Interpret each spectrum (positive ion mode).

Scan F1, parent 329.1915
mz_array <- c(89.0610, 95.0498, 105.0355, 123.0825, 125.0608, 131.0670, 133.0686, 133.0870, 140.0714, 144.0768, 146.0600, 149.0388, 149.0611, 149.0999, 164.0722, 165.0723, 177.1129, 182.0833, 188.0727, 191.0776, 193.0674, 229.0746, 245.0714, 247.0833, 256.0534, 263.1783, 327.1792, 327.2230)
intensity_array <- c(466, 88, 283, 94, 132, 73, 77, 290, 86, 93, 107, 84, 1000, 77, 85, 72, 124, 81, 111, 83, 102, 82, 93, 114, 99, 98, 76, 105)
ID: Fragments with one fitting formula: 140.0714 C7H10NO2+, 95.0498 C6H7O+. tR 3.4 min.

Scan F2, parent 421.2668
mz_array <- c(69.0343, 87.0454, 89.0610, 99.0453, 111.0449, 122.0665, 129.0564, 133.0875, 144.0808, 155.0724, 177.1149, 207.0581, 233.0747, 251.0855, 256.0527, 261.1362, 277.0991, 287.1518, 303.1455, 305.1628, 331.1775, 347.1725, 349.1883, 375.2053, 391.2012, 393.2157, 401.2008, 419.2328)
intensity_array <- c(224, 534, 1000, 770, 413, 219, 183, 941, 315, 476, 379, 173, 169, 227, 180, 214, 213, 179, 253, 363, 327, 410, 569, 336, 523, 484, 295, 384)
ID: Fragments with one fitting formula: 144.0808 C10H10N+, 111.0449 C6H7O2+, 69.0343 C4H5O+. tR 3.6 min.

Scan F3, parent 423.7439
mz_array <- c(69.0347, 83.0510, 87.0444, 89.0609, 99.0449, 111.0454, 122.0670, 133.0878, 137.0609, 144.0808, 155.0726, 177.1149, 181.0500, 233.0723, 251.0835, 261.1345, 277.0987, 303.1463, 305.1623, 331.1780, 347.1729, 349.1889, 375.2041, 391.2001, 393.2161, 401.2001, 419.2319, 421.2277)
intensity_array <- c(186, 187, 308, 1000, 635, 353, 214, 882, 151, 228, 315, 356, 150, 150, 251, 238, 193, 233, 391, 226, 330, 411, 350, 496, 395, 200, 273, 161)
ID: Fragments with one fitting formula: 144.0808 C10H10N+, 99.0449 C5H7O2+, 87.0444 C4H7O2+. tR 3.6 min.

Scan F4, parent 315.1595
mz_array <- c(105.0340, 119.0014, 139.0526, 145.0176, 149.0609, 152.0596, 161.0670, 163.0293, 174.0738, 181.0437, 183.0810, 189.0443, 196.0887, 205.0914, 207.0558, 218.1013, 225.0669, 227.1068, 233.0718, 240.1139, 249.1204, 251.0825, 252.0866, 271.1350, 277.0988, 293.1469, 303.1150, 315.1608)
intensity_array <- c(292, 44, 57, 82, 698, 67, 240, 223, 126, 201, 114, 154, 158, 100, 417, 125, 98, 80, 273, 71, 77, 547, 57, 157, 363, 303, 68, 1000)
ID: Best ion formula, uncertain: C19H23O4+. This spectrum alone may not be enough to confirm it. Some main peaks are unassigned, so the spectrum may be mixed. tR 3.4 min.

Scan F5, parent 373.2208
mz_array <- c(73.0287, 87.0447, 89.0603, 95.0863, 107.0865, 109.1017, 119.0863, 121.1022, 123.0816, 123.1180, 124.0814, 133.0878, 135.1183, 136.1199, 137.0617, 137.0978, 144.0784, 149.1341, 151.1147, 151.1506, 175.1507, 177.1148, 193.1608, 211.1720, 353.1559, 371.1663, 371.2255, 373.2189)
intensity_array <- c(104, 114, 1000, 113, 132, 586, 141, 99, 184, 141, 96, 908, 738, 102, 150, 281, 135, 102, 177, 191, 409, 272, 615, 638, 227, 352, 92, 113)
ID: Best ion formula, uncertain: C19H33O7+. Some main peaks are unassigned, so the spectrum may be mixed. tR 3.6 min.

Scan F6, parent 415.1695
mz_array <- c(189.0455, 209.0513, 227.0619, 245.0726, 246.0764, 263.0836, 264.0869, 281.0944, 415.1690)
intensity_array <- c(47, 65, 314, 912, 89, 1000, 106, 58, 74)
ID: Formula candidates: C22H27N2O4S+ 0.35. tR 3.5 min.

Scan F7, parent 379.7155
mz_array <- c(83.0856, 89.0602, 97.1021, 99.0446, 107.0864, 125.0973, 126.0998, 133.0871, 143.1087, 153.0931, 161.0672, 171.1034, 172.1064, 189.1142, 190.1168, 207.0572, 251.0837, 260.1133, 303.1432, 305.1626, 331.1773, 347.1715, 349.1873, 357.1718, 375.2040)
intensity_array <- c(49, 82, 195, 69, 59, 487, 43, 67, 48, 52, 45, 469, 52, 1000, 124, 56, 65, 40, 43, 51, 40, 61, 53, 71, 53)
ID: Fragments with one fitting formula: 107.0864 C8H11+, 99.0446 C5H7O2+, 97.1021 C7H13+, 89.0602 C4H9O2+. tR 3.5 min.

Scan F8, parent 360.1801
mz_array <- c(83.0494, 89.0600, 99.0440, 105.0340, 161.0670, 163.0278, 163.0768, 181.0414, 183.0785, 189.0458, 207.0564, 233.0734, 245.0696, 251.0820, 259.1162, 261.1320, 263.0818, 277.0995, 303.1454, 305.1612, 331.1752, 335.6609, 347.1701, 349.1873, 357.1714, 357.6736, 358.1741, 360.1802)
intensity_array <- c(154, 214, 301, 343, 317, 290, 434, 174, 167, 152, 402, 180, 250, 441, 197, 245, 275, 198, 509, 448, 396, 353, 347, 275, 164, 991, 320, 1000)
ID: Best ion formula, uncertain: C20H26NO5+. Another ion of the same compound would help confirm this. tR 3.4 min.

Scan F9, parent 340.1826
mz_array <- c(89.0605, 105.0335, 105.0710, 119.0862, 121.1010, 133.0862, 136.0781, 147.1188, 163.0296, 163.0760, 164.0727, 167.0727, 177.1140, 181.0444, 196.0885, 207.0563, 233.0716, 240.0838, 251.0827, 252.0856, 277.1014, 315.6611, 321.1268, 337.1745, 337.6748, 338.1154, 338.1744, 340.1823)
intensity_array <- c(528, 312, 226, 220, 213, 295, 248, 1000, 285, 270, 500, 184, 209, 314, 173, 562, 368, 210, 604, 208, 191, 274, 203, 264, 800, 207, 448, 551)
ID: Fragments with one fitting formula: 121.1010 C9H13+, 119.0862 C9H11+, 105.0710 C8H9+, 89.0605 C4H9O2+. Often a marker: 89.0605 (polyethylene glycol unit); isomers are possible. tR 3.5 min.

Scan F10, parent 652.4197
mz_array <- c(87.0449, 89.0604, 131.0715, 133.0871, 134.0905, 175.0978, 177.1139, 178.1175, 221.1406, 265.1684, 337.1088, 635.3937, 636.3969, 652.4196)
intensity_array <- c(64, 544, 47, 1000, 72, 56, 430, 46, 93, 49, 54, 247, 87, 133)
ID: Mass differences fit NH3 to 635.3937. Fragments with one fitting formula: 89.0604 C4H9O2+, 87.0449 C4H7O2+. Often a marker: 89.0604 (polyethylene glycol unit); isomers are possible. tR 3.4 min.

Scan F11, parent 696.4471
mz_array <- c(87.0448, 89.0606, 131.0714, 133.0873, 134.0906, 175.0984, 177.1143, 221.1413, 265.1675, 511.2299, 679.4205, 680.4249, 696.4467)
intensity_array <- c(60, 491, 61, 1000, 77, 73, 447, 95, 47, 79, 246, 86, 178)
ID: Mass differences fit NH3 to 679.4205. Fragments with one fitting formula: 89.0606 C4H9O2+, 87.0448 C4H7O2+. Often a marker: 89.0606 (polyethylene glycol unit); isomers are possible. tR 3.5 min.

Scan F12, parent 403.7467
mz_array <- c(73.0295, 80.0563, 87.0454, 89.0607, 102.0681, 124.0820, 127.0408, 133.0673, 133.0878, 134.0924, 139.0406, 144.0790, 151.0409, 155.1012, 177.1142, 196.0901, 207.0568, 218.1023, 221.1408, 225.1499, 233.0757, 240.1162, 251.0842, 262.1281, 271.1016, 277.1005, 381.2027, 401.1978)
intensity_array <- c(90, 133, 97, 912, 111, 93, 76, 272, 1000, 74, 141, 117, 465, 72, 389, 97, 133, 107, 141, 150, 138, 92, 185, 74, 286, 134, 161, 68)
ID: Fragments with one fitting formula: 89.0607 C4H9O2+, 73.0295 C3H5O2+. Often a marker: 89.0607 (polyethylene glycol unit); isomers are possible. tR 3.6 min.

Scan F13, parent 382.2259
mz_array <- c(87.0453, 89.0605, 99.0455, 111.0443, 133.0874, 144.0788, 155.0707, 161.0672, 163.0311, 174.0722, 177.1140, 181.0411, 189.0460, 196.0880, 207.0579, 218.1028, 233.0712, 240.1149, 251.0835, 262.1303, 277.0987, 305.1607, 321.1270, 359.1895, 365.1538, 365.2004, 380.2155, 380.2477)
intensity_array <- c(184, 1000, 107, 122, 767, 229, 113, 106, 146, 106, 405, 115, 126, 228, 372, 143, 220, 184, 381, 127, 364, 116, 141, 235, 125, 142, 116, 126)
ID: Ion C20H32NO6+, likely [M+H]+ of C20H31NO6; structure open. This scan alone may not settle the call. tR 3.6 min.
Assigned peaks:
- 89.0605 = C4H9O2+
- 111.0443 = C6H7O2+
- 155.0707 = C8H11O3+
- 218.1028 = C9H16NO5+
Ranked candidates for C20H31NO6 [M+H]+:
- 16% O=C(O)CCCCCCCCCCC(=O)NCC(O)c1ccc(O)c(O)c1 (in silico)
- 84% not listed

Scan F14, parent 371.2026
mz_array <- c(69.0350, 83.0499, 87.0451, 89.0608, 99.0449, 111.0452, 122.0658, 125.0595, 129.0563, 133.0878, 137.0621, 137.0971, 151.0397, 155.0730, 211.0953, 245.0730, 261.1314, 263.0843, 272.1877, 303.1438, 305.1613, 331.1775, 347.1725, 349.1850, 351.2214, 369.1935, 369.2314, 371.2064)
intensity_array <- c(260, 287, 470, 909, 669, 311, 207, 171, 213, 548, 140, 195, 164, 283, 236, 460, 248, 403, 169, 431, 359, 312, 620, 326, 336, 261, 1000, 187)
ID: Fragments with one fitting formula: 137.0971 C9H13O+, 111.0452 C6H7O2+, 99.0449 C5H7O2+, 89.0608 C4H9O2+, 87.0451 C4H7O2+, 83.0499 C5H7O+. Often a marker: 89.0608 (polyethylene glycol unit); isomers are possible. tR 3.5 min.

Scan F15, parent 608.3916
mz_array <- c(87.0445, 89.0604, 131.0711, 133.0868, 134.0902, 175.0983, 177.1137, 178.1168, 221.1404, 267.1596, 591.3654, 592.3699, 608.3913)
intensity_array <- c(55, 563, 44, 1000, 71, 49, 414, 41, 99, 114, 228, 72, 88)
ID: Mass differences fit NH3 to 591.3654. Fragments with one fitting formula: 89.0604 C4H9O2+, 87.0445 C4H7O2+. Often a marker: 89.0604 (polyethylene glycol unit); isomers are possible. Formula candidates: C32H54N3O8+ 0.29. tR 3.4 min.

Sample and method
Organism or sample type: Homo sapiens
Acquired on: impact
Material: feces
Extract: methanol-water (1:1)
Clinical group: healthy
Method: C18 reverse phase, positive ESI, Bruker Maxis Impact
Project: SEED Grants - - Fecal
Tags: GNPS, SEED Grants, Metabolomics, Fecal
